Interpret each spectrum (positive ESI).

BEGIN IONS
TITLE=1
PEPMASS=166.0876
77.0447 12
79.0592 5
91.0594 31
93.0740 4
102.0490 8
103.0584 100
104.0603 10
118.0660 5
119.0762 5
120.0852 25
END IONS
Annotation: Best ion formula, uncertain: C9H12NO2+. Some main peaks are unassigned, so the spectrum may be mixed. RT = 1.0 min

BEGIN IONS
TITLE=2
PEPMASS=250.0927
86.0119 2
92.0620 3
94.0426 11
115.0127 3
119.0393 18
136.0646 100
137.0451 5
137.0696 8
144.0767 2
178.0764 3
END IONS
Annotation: Composition C10H12N5O3+; not identified further. This scan alone may not settle the call. RT = 1.2 min

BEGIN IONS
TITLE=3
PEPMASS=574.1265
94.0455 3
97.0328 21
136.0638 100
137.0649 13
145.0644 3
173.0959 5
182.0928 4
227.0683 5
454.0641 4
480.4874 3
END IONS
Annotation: C19H25N7O12P+; most likely C19H24N7O12P as [M+H]+. No structure assigned. (p = 0.97). RT = 2.2 min.
Ranked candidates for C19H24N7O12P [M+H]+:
Nc1ncnc2c1ncn2C1OC(CO)C(OP(=O)(O)OCC2OC(n3ccc(=O)[nH]c3=O)C(O)C2O)C1O: 25%
Uridylyladenosine, Nc1ncnc2c1ncn2C1OC(COP(=O)(O)OC2C(CO)OC(n3ccc(=O)[nH]c3=O)C2O)C(O)C1O: 17%
something else: 58%

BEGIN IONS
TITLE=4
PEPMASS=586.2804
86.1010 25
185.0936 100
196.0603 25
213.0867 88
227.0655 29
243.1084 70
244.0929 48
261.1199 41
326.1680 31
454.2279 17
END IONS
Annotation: Assigned ions: 244.0929 C9H14N3O5+, 213.0867 C9H13N2O4+. C24H40N7O10+; most likely C24H39N7O10 as [M+H]+. No structure assigned. Likely class: Polypeptides. (p = 0.98). RT = 2.3 min.
Ranked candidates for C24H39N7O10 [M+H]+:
CC(C)CC(NC(=O)C1CCCN1C(=O)C(N)CC(=O)O)C(=O)NC(CCC(N)=O)C(=O)NC(CC(N)=O)C(=O)O (in silico): 12%
something else: 88%

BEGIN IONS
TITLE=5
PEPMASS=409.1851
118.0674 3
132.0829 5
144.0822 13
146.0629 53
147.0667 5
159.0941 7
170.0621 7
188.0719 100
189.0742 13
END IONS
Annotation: C22H25N4O4+; most likely C22H24N4O4 as [M+H]+. No structure assigned. This scan alone may not settle the call. (p = 0.88). RT = 2.4 min

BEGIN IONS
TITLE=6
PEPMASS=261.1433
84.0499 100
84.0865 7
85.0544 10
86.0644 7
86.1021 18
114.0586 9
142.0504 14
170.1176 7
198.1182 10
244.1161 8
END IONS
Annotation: Main product ions: 170.1176 C9H16NO2+, 142.0504 C6H8NO3+. Best ion formula, uncertain: C11H21N2O5+. Some main peaks are unassigned, so the spectrum may be mixed. RT = 2.4 min

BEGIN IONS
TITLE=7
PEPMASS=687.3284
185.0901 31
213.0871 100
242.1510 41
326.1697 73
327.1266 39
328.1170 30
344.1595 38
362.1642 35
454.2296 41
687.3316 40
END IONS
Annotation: Peaks explained: 242.1510 C11H20N3O3+, 213.0871 C9H13N2O4+. C28H47N8O12+; most likely C28H46N8O12 as [M+H]+. No structure assigned. (p = 0.87). RT = 2.7 min

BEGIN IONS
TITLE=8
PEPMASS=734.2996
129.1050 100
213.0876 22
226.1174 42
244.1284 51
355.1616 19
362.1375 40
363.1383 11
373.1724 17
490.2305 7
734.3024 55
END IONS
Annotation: C29H48N7O13S+; most likely C29H47N7O13S as [M+H]+. No structure assigned. (p = 0.94). RT = 2.8 min

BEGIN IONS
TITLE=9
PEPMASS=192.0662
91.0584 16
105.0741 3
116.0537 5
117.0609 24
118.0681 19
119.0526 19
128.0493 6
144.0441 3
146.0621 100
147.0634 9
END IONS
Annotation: Composition C10H10NO3+; not identified further. RT = 2.8 min

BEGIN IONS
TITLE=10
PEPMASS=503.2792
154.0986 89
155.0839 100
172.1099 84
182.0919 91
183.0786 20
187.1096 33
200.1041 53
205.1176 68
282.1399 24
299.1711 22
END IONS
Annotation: C21H39N6O8+; most likely C21H38N6O8 as [M+H]+. No structure assigned. Likely class: Carboxylic acids and derivatives. (p = 0.85). RT = 2.9 min.
Ranked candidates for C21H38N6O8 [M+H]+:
CC(NC(=O)C(N)CCC(N)=O)C(=O)NC(C(=O)NC(CO)C(=O)NC(C(=O)O)C(C)C)C(C)C (in silico): 22%
something else: 78%

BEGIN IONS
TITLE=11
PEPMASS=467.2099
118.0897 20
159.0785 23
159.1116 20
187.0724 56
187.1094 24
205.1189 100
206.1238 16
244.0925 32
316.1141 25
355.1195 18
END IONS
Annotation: C21H31N4O8+; most likely C21H30N4O8 as [M+H]+. No structure assigned. This scan alone may not settle the call. (p = 0.74). RT = 3.1 min.
Ranked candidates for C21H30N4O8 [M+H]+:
CC(N)C(=O)NC(CCC(=O)O)C(=O)NC(C(=O)NC(Cc1ccccc1)C(=O)O)C(C)O: 16%
something else: 84%

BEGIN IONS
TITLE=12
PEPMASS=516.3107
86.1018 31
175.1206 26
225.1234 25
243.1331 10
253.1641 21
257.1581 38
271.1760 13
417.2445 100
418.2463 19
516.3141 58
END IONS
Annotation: Assigned ions: 417.2445 C17H33N6O6+, 257.1581 C6H21N6O5+, 225.1234 C11H17N2O3+. C22H42N7O7+; most likely C22H41N7O7 as [M+H]+. No structure assigned. (p = 0.88). RT = 3.4 min

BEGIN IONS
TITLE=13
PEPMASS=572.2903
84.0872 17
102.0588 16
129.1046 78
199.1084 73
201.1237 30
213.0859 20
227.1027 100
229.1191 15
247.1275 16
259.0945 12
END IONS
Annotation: Best ion formula, uncertain: C25H42N5O10+. This scan alone may not settle the call. (p = 0.68). RT = 3.4 min

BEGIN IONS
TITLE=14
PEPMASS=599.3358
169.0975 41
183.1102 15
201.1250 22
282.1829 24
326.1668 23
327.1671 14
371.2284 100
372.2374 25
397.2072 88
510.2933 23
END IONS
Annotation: C27H47N6O9+; most likely C27H46N6O9 as [M+H]+. No structure assigned. (p = 0.87). RT = 3.6 min

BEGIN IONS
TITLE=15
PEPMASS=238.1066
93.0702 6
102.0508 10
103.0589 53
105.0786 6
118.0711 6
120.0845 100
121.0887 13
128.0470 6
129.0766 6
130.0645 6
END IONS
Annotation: Composition C12H16NO4+; not identified further. This scan alone may not settle the call. Some main peaks are unassigned, so the spectrum may be mixed. RT = 3.6 min

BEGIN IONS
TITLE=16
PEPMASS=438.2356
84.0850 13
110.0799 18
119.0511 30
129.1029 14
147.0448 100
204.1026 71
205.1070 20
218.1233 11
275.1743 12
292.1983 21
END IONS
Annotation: [M+H]+ of C25H31N3O4, probably Dicoumaroyl Spermidine, O=C(C=Cc1ccc(O)cc1)NCCCCNCCCNC(=O)C=Cc1ccc(O)cc1. (p = 0.78). RT = 3.6 min.
Ranked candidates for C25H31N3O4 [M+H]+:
Dicoumaroyl Spermidine, O=C(C=Cc1ccc(O)cc1)NCCCCNCCCNC(=O)C=Cc1ccc(O)cc1: 78%
O=C1CC(c2ccc(O)cc2)NCCCN(C(=O)C=Cc2ccc(O)cc2)CCCCN1: 3%
something else: 19%

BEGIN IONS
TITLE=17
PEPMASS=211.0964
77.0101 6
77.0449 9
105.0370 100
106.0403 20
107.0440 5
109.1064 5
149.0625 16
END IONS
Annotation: Best ion formula, uncertain: C11H15O4+. This scan alone may not settle the call. Some main peaks are unassigned, so the spectrum may be mixed. RT = 4.1 min

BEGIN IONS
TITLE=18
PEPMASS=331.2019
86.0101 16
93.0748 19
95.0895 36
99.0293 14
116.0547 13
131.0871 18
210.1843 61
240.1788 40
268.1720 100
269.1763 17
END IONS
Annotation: Best ion formula, uncertain: C16H31N2O3S+. The call may need more than this one scan. (p = 0.72). RT = 4.3 min

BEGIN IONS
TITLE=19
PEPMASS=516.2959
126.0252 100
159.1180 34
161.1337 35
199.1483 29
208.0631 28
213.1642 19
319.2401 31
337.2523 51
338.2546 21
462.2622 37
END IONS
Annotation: Composition C26H46NO7S+; not identified further. Likely class: Steroids and steroid derivatives. (p = 1.00). RT = 4.3 min

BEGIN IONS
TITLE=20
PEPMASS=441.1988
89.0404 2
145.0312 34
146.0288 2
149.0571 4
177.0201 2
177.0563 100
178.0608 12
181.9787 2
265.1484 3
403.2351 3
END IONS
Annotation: Composition C24H29N2O6+; not identified further. This scan alone may not settle the call. RT = 4.3 min

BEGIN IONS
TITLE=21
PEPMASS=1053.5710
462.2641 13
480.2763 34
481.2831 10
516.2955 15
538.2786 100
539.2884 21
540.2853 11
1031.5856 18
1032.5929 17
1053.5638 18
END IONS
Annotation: Composition C52H90N2NaO14S2+; not identified further. Some main peaks are unassigned, so the spectrum may be mixed. RT = 4.4 min

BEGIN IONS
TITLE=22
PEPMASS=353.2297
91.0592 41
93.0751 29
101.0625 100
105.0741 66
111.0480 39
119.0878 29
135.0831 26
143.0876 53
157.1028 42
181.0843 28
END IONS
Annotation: Composition C20H33O5+; not identified further. This scan alone may not settle the call. Some main peaks are unassigned, so the spectrum may be mixed. RT = 4.4 min

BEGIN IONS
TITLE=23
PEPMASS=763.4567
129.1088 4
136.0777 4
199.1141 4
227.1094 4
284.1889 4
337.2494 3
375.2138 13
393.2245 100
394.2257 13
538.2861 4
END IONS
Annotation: Best ion formula, uncertain: C40H68NaO12+. This scan alone may not settle the call. (p = 0.78). RT = 4.4 min

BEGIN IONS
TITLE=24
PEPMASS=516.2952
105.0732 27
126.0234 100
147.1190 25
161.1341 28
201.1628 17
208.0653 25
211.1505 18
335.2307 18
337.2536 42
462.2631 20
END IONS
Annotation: Composition C26H46NO7S+; not identified further. RT = 4.6 min

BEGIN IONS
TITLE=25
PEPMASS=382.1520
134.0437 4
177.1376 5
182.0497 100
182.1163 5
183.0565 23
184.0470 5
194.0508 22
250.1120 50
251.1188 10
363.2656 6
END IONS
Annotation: [M+H]+ of C16H23N5O4S, probably CSc1nc(NCC=C(C)C)c2ncn(C3OC(CO)C(O)C3O)c2n1. Likely class: Purine nucleosides. (p = 0.73). RT = 4.8 min.
Ranked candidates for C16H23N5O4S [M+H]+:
CSc1nc(NCC=C(C)C)c2ncn(C3OC(CO)C(O)C3O)c2n1: 73%
something else: 27%

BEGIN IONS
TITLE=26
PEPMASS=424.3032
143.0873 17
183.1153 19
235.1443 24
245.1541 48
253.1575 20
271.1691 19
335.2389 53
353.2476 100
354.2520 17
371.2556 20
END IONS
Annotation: Composition C24H42NO5+; not identified further. This scan alone may not settle the call. Some main peaks are unassigned, so the spectrum may be mixed. RT = 5.1 min

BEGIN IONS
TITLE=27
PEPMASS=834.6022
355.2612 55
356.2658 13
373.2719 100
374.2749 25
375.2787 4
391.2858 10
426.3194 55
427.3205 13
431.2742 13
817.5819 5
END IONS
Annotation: Composition C48H84NO10+; not identified further. Another ion of the same compound would help confirm this. RT = 5.4 min

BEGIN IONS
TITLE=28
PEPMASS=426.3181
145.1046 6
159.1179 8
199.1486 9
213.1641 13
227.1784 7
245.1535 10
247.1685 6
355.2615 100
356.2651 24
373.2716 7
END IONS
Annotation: Composition C24H44NO5+; not identified further. This scan alone may not settle the call. RT = 5.4 min

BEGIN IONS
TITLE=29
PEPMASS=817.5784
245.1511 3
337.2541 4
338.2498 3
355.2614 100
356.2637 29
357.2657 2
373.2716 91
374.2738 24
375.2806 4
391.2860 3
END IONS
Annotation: Composition C48H81O10+; not identified further. This scan alone may not settle the call. RT = 5.4 min

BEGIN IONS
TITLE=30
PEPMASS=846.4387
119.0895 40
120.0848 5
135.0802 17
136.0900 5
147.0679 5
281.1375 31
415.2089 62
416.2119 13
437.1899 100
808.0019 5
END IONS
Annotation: Best ion formula, uncertain: C48H64NO12+. Another ion of the same compound would help confirm this. (p = 0.70). RT = 6.0 min

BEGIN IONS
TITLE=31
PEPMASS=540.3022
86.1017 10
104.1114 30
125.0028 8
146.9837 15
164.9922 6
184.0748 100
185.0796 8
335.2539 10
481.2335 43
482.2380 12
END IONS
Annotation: Best ion formula, uncertain: C26H48NNaO7P+. Likely class: Glycerophospholipids. This scan alone may not settle the call. (p = 0.78). RT = 6.1 min

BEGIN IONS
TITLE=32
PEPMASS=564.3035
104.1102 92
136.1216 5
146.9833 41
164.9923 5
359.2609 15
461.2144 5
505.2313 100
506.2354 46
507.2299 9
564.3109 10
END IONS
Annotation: Best ion formula, uncertain: C28H48NNaO7P+. This scan alone may not settle the call. RT = 6.1 min

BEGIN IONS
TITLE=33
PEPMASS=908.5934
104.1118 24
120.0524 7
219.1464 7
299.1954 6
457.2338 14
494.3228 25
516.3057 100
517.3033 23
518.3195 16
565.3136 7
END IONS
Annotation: Best ion formula, uncertain: C50H87NO11P+. This scan alone may not settle the call. (p = 0.68). RT = 6.2 min

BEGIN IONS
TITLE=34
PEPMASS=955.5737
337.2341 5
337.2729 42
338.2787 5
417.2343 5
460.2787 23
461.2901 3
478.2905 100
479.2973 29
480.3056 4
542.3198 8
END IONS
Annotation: Best ion formula, uncertain: C46H89N2O14P2+. Likely class: Glycerophospholipids. (p = 0.82). RT = 6.4 min

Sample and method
Source: Mus musculus
Mass spectrometer: maXis 4G
Sample: material: jejunum; extract: methanol-water (7:3); treatment: taurocholic acid gavage
Dataset: Bile acids gavage experiment
Tags: bile acids, mice
MassIVE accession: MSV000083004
